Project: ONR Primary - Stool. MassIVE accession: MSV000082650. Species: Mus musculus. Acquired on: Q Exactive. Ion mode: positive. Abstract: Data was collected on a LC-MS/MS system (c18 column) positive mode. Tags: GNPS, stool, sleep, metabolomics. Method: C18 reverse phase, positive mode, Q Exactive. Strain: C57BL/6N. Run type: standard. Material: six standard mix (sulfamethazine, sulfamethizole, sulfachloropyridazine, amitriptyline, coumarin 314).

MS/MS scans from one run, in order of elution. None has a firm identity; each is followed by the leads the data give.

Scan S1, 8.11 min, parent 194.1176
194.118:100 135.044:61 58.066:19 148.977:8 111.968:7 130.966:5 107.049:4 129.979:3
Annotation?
Tentatively (4-carboxyphenyl)methyl-trimethylazanium, C[N+](C)(C)Cc1ccc(C(=O)O)cc1 (C11H16NO2, [M]+). Confidence 0.58.
Peak formulas, by exact mass: 194.118 = precursor; 135.044 = C8H7O2+; 107.049 = C7H7O+; 58.066 = C3H8N+
Possible structures for C11H16NO2 [M]+ (probability): (4-carboxyphenyl)methyl-trimethylazanium, C[N+](C)(C)Cc1ccc(C(=O)O)cc1: 0.58; (3-carboxyphenyl)methyl-trimethylazanium, C[N+](C)(C)Cc1cccc(C(=O)O)c1: 0.06; none of these: 0.36

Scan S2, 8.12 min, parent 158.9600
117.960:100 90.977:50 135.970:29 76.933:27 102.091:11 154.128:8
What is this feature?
Likely inorganic or metal-containing ion. Confidence 0.80.

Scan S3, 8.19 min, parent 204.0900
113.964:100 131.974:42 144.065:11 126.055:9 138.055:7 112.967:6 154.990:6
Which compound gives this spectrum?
Not annotated.

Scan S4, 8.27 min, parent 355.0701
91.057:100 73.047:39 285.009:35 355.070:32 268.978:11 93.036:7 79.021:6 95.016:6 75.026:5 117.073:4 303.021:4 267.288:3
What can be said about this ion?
Likely siloxane background ion. Confidence 0.95.

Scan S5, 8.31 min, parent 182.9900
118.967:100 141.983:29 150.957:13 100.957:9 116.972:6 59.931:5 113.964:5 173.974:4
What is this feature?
Likely inorganic or metal-containing ion. Confidence 0.80.

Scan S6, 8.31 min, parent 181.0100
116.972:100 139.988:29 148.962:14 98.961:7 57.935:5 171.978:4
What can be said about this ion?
Likely inorganic or metal-containing ion. Confidence 0.80.

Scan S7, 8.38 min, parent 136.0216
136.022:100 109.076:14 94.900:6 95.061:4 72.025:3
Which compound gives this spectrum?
Tentative composition C7H6NS+.

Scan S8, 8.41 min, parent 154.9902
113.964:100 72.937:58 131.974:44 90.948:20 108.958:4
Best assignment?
Likely inorganic or metal-containing ion. Confidence 0.80.
